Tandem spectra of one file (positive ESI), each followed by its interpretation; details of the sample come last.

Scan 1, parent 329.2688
67.056 <126>
79.055 <116>
81.071 <497>
83.087 <92>
93.071 <163> C7H9+
95.086 <999> C7H11+
96.089 <73>
107.086 <131> C8H11+
109.102 <512> C8H13+
121.101 <251> C9H13+
123.117 <123> C9H15+
135.117 <251> C10H15+
149.132 <86> C11H17+
251.237 <65> C17H31O+ (C2H6O3 lost)
Tentatively Avocadene 1-acetate, C=CCCCCCCCCCCCC(O)CC(O)COC(C)=O or a related isomer (C19H36O4, [M+H]+). Confidence 0.67. RT = 7.7 min.
Candidates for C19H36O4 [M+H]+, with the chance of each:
Avocadene 1-acetate, C=CCCCCCCCCCCCC(O)CC(O)COC(C)=O 0.67
[(3R,5R)-1,3-dihydroxyheptadec-16-en-5-yl] acetate, C=CCCCCCCCCCCC(CC(O)CCO)OC(C)=O 0.07
3,5-dihydroxyheptadec-16-enyl acetate, C=CCCCCCCCCCCC(O)CC(O)CCOC(C)=O 0.05
1,5-dihydroxyheptadec-16-en-3-yl acetate, C=CCCCCCCCCCCC(O)CC(CCO)OC(C)=O 0.04
none of these 0.17

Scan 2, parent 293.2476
67.056 <314>
79.056 <295>
81.071 <685> C6H9+
83.085 <63> C6H11+
91.055 <114> C7H7+
93.071 <296> C7H9+
95.086 <999> C7H11+
107.086 <209> C8H11+
109.101 <407> C8H13+
121.100 <243>
123.116 <120> C9H15+
135.116 <238> C10H15+
137.136 <67>
149.135 <62>
A weak lead: FA 18:3 methyl ester, C19H32O2, [M+H]+. Confidence 0.57. RT = 7.7 min

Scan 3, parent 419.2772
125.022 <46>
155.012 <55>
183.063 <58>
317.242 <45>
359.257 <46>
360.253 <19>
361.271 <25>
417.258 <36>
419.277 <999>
The ion is C23H40NaO5+. This ion alone may not settle the call. RT = 7.7 min

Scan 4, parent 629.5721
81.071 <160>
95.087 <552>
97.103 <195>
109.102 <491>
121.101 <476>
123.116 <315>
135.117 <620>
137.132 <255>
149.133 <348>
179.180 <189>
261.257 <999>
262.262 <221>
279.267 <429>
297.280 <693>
Formula candidates: C38H77O6+, score 0.63. The first would be C38H76O6 as [M+H]+. Assuming C38H77O6+: fragments: 297.280 C19H37O2+, 261.257 C19H33+, 179.180 C13H23+, 149.133 C11H17+, 137.132 C10H17+, 135.117 C10H15+, 123.116 C9H15+, 121.101 C9H13+, 109.102 C8H13+, 95.087 C7H11+. RT = 7.7 min

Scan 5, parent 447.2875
98.985 <281> H4O4P+
155.010 <999> C3H8O5P+
156.013 <33>
183.042 <567> C5H12O5P+
184.047 <39>
Best ion formula, uncertain: C23H44O6P+. This ion alone may not settle the call. Confidence 0.75. RT = 7.8 min

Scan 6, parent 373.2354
87.046 <20>
95.049 <45> C6H7O+
95.086 <26> C7H11+
113.060 <191> C6H9O2+
119.081 <22>
125.020 <74>
145.100 <24>
271.205 <28> C17H28NaO+
291.233 <80> C19H31O2+ (C2H3NaO2 lost)
373.235 <999> C21H34NaO4+ (precursor)
Likely formula C21H34O4 ([M+Na]+, ion C21H34NaO4+). Confidence 0.78. RT = 7.9 min

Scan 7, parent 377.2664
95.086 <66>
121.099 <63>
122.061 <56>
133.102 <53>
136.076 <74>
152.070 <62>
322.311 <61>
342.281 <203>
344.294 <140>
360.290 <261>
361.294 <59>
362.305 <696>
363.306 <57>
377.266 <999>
Best ion formula, uncertain: C21H38NaO4+. This scan alone may not settle the call. Much of the strong signal is not assigned to this ion. RT = 8.0 min

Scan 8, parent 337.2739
79.056 <320>
81.071 <712>
91.055 <233> C7H7+
93.071 <517> C7H9+
95.086 <999> C7H11+
105.070 <291> C8H9+
107.086 <535> C8H11+
109.102 <569> C8H13+
119.085 <330> C9H11+
121.101 <681> C9H13+
133.102 <429> C10H13+
135.117 <506> C10H15+
147.117 <330> C11H15+
149.132 <244> C11H17+
Likely formula C21H36O3 ([M+H]+, ion C21H37O3+). Confidence 0.85. RT = 8.0 min.
Candidates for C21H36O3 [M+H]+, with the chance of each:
Pregnanetriol, CC(O)C1(O)CCC2C3CCC4CC(O)CCC4(C)C3CCC21C 0.27
18-oxononadeca-11,13-dien-7-yl acetate, CCCCCCC(CCCC=CC=CCCCC(C)=O)OC(C)=O 0.07
18-oxononadeca-9,13-dien-5-yl acetate, CCCCC(CCCC=CCCC=CCCCC(C)=O)OC(C)=O 0.03
none of these 0.63

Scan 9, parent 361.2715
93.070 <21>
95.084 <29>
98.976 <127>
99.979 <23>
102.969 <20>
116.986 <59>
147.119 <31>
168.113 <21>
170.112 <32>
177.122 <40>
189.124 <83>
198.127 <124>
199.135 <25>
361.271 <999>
By mass alone: 168.113 C8H14N3O+, 93.070 C7H9+. RT = 8.0 min

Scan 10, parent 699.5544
189.123 <30>
198.127 <63>
358.263 <128>
358.765 <69>
361.271 <999> C21H38NaO3+
362.275 <216>
363.286 <122>
Best ion formula, uncertain: C42H76NaO6+. Confidence 0.58. RT = 8.1 min

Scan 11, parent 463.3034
98.985 <102>
107.086 <36> C8H11+
127.015 <123>
155.011 <174>
183.042 <206>
201.052 <57>
339.290 <621> C21H39O3+
340.292 <87>
401.268 <433> C23H38NaO4+ (C2H6O2 lost)
402.269 <96>
403.281 <360>
404.286 <104>
461.286 <37>
463.303 <999> C25H44NaO6+ (precursor)
Likely formula C25H44O6 ([M+Na]+, ion C25H44NaO6+). Confidence 0.89. RT = 8.1 min

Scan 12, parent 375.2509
81.072 <18>
95.086 <28> C7H11+
105.073 <17>
109.102 <17> C8H13+
121.064 <41> C8H9O+
125.021 <21> C4H6NaO3+
131.082 <18>
147.117 <20> C11H15+
293.246 <17> C17H34NaO2+ (C4H2O2 lost)
349.204 <25>
375.250 <999> C21H36NaO4+ (precursor)
Best ion formula, uncertain: C21H36NaO4+. Confidence 0.84. RT = 8.1 min

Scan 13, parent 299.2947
67.056 <123>
69.072 <41>
79.055 <67> C6H7+
81.071 <470>
83.087 <130>
93.071 <40>
95.086 <999> C7H11+
96.090 <80>
97.102 <136> C7H13+
109.102 <477> C8H13+
110.105 <33>
111.118 <32>
123.117 <155> C9H15+
137.132 <57> C10H17+
Likely formula C19H38O2 ([M+H]+, ion C19H39O2+). This scan alone may not settle the call. Confidence 0.78. RT = 8.2 min.
Candidates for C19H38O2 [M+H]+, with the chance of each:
nonadec-10-ene-1,2-diol, CCCCCCCCC=CCCCCCCCC(O)CO 0.06
10-hydroxynonadecan-2-one, CCCCCCCCCC(O)CCCCCCCC(C)=O 0.04
none of these 0.90

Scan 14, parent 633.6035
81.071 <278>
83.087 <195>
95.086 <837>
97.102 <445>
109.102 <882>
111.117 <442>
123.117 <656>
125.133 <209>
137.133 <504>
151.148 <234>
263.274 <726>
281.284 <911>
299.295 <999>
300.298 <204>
Formula candidates: C39H77N4O2+, score 0.13. By mass alone: 151.148 C11H19+, 137.133 C10H17+, 125.133 C9H17+, 123.117 C9H15+, 111.117 C8H15+, 109.102 C8H13+, 97.102 C7H13+, 95.086 C7H11+. RT = 8.2 min

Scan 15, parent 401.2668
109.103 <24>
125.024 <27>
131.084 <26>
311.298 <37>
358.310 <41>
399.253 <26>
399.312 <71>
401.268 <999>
Best ion formula, uncertain: C23H38NaO4+. This ion alone may not settle the call. RT = 8.3 min

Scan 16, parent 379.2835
93.071 <93> C7H9+
95.050 <478> C6H7O+
95.086 <94> C7H11+
107.050 <83> C7H7O+
107.086 <76> C8H11+
113.060 <999> C6H9O2+
121.102 <128> C9H13+
131.085 <109> C10H11+
133.101 <104> C10H13+
135.117 <146> C10H15+
145.101 <95> C11H13+
147.117 <76> C11H15+
219.211 <86> C16H27+
301.253 <89> C21H33O+ (C2H6O3 lost)
Likely formula C23H38O4 ([M+H]+, ion C23H39O4+). Confidence 0.71. RT = 8.4 min.
Candidates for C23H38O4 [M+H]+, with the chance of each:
Persenone A, CCCCCC=CCC=CCCCCCC=CC(=O)CC(O)COC(C)=O 0.49
none of these 0.51

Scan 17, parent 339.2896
67.056 <147>
79.056 <134>
81.071 <545>
83.087 <125>
93.071 <225> C7H9+
95.086 <999> C7H11+
96.090 <76>
97.102 <97> C7H13+
107.086 <163> C8H11+
109.102 <578> C8H13+
121.101 <297> C9H13+
123.117 <186> C9H15+
135.117 <264> C10H15+
149.132 <125> C11H17+
Likely formula C21H40O4 ([M+H-H2O]+, ion C21H39O3+). Confidence 0.85. RT = 8.4 min

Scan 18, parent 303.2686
79.056 <372>
81.035 <999>
81.071 <512>
91.055 <610> C7H7+
93.071 <438> C7H9+
95.086 <699> C7H11+
105.071 <478> C8H9+
107.086 <331> C8H11+
109.101 <295> C8H13+
119.086 <401> C9H11+
121.101 <294> C9H13+
131.086 <628> C10H11+
133.101 <321> C10H13+
145.101 <502> C11H13+
The ion is C21H35O+. Confidence 1.00. RT = 8.6 min

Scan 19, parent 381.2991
81.071 <55>
95.050 <477> C6H7O+
95.087 <100> C7H11+
109.102 <55> C8H13+
113.060 <999> C6H9O2+
114.064 <50>
121.101 <63> C9H13+
133.101 <60> C10H13+
135.117 <56> C10H15+
145.101 <50> C11H13+
221.190 <58>
239.200 <57>
303.268 <118>
381.297 <148> C21H42NaO4+ (precursor)
Best ion formula, uncertain: C21H42NaO4+. This ion alone may not settle the call. Confidence 0.53. RT = 8.9 min

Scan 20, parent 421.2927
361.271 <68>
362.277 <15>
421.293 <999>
Best ion formula, uncertain: C25H41O5+. This ion alone may not settle the call. RT = 8.9 min

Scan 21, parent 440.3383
103.054 <54> C8H7+
110.063 <47>
121.065 <999> C8H9O+
122.069 <94>
290.283 <30>
318.280 <185> C21H36NO+
319.283 <55>
438.339 <228>
Likely formula C25H42O5 ([M+NH4]+, ion C25H46NO5+). This ion alone may not settle the call. Confidence 0.81. RT = 9.2 min

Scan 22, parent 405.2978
113.060 <111> C6H9O2+
121.102 <28> C9H13+
323.295 <78> C21H39O2+ (C2H3NaO2 lost)
403.283 <68>
405.298 <999> C23H42NaO4+ (precursor)
Likely formula C23H42O4 ([M+Na]+, ion C23H42NaO4+). This ion alone may not settle the call. Confidence 0.80. RT = 9.3 min

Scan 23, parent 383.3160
95.050 <562> C6H7O+
95.086 <47> C7H11+
96.053 <40>
109.103 <37>
113.060 <999> C6H9O2+
114.063 <52>
119.086 <33>
133.101 <36>
305.284 <515> C21H37O+ (C2H6O3 lost)
306.287 <95>
323.295 <283> C21H39O2+ (C2H4O2 lost)
324.296 <66>
Likely formula C23H42O4 ([M+H]+, ion C23H43O4+). Confidence 0.85. RT = 9.3 min.
Candidates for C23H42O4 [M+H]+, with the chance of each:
[(E)-2-hydroxy-4-oxohenicos-5-enyl] acetate, CCCCCCCCCCCCCCCC=CC(=O)CC(O)COC(C)=O 0.31
[(2R,3R,4R)-4-hexadecyl-2-methyl-5-oxooxolan-3-yl] acetate, CCCCCCCCCCCCCCCCC1C(=O)OC(C)C1OC(C)=O 0.04
Plakevulin A, CCCCCCCCCCCCCCCCC1(O)C=CC(O)C1C(=O)OC 0.04
none of these 0.61

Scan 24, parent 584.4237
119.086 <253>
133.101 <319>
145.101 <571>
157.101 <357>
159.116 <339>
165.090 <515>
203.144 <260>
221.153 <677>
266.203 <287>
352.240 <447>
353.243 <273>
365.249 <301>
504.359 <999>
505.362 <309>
By mass alone: 157.101 C12H13+, 145.101 C11H13+, 133.101 C10H13+, 119.086 C9H11+. RT = 9.4 min

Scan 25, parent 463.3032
81.073 <35>
95.086 <48> C7H11+
109.101 <53> C8H13+
121.063 <30> C6H10NaO+
127.020 <24>
137.129 <25>
183.044 <25>
261.258 <31> C19H33+
321.283 <24>
339.291 <83> C21H39O3+
340.292 <34>
403.282 <294> C23H40NaO4+ (C2H4O2 lost)
404.286 <54>
463.302 <999> C25H44NaO6+ (precursor)
Best ion formula, uncertain: C25H44NaO6+. RT = 9.4 min

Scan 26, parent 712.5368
231.210 <93>
243.210 <46>
248.237 <129> C17H30N+
260.237 <999> C18H30N+
261.241 <180>
272.258 <41> C16H34NO2+
278.248 <158> C18H32NO+
279.250 <36>
502.461 <64>
514.465 <111> C34H60NO2+
516.476 <36>
532.472 <195> C34H62NO3+
533.474 <76>
694.523 <56>
A weak lead: HexCer 34:3;O3, C40H73NO9, [M+H]+. Confidence 0.60. RT = 9.5 min

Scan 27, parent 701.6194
105.070 <51> C8H9+
131.085 <51> C10H11+
184.073 <103> C9H12O4+•
355.300 <111> C25H39O+
356.302 <33>
367.300 <37>
384.326 <999> C26H42NO+
385.330 <253>
386.335 <46>
401.353 <394> C26H45N2O+
402.356 <109>
665.598 <233> C44H77N2O2+ (2 H2O lost)
666.602 <116>
Best ion formula, uncertain: C44H81N2O4+. Confidence 0.67. RT = 9.6 min.
Candidates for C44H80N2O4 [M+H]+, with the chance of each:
CCCCCCC(O)CCCCCCCCCCC(=O)NCc1cccc(CNC(=O)CCCCCCCCCCC(O)CCCCCC)c1 0.28
CCCCCCC(O)CCCCCCCCCCC(=O)NCc1ccc(CNC(=O)CCCCCCCCCCC(O)CCCCCC)cc1 0.17
CCCCCCCC(O)CCCCCCCCCC(=O)NCc1cccc(CNC(=O)CCCCCCCCCC(O)CCCCCCC)c1 0.03
none of these 0.52

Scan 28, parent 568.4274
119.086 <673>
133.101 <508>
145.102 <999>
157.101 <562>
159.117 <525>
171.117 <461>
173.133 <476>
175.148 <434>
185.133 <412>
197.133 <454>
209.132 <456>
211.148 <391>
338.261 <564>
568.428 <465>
By mass alone: 173.133 C13H17+, 171.117 C13H15+, 159.117 C12H15+, 157.101 C12H13+, 145.102 C11H13+, 133.101 C10H13+, 119.086 C9H11+. RT = 9.6 min

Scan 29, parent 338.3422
83.087 <954> C6H11+
95.086 <733> C7H11+
97.102 <999> C7H13+
100.076 <761> C5H10NO+
107.086 <631> C8H11+
111.081 <581> C7H11O+
111.117 <483> C8H15+
114.092 <708> C6H12NO+
121.101 <817> C9H13+
128.107 <510> C7H14NO+
135.117 <960> C10H15+
149.132 <641> C11H17+
303.305 <514> C22H39+ (H2O + NH3 lost)
338.343 <844> C22H44NO+ (precursor)
Likely formula C22H43NO ([M+H]+, ion C22H44NO+). Confidence 0.97. RT = 9.7 min

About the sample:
Source given for the study: food metagenome
Acquired on: maXis
Study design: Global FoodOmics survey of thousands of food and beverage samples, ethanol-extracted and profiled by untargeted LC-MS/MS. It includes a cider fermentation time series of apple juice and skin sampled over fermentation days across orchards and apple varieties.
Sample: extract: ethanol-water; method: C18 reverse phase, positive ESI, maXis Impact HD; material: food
Data set: GFOP - Food - Plate1-26;28
Repository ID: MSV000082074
